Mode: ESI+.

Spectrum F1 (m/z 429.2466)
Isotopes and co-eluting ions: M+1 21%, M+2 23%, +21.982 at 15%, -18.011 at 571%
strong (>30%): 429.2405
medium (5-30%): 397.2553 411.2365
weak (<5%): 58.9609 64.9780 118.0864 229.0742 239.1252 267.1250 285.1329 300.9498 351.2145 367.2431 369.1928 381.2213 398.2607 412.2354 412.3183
Neutral losses: H2O to 411.2365. By mass alone: 118.0864 C5H12NO2+. RT 5.9 min. Collision energy 40.

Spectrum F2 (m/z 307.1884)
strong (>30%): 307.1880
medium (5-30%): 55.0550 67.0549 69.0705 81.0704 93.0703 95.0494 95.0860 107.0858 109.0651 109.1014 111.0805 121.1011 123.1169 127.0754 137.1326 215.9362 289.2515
By mass alone: 137.1326 C10H17+, 123.1169 C9H15+, 121.1011 C9H13+, 109.1014 C8H13+, 109.0651 C7H9O+, 107.0858 C8H11+, 95.0860 C7H11+, 95.0494 C6H7O+, 93.0703 C7H9+, 81.0704 C6H9+, 69.0705 C5H9+, 67.0549 C5H7+, 55.0550 C4H7+. The spectrum may be mixed. RT 5.9 min. Collision energy 40.

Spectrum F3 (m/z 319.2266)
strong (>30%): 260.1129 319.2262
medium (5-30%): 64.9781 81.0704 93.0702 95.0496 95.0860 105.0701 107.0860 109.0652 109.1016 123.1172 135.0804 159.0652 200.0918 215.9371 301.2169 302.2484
Ion formula C20H31O3+; adduct and structure open. The spectrum may be mixed. RT 5.9 min. Collision energy 40.
Assigned peaks: 81.0704: C6H9+; 93.0702: C7H9+; 95.0496: C6H7O+; 95.0860: C7H11+; 105.0701: C8H9+; 107.0860: C8H11+; 109.0652: C7H9O+; 109.1016: C8H13+; 123.1172: C9H15+; 135.0804: C9H11O+; 301.2169: C20H29O2+ loss of H2O; 319.2262: precursor

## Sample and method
Source: Triticum aestivum
Instrument: Thermo Q Exactive HF-X Orbitrap
Sample: extract: 80% methanol; material: grain; strain: Zhengmai 7698; method: positive polarity, C18; chromatography: Reversed phase; Thermo Hypersil GOLD C18 (100 x 2.1mm, 1.9um); sample source: wheat grains
Study: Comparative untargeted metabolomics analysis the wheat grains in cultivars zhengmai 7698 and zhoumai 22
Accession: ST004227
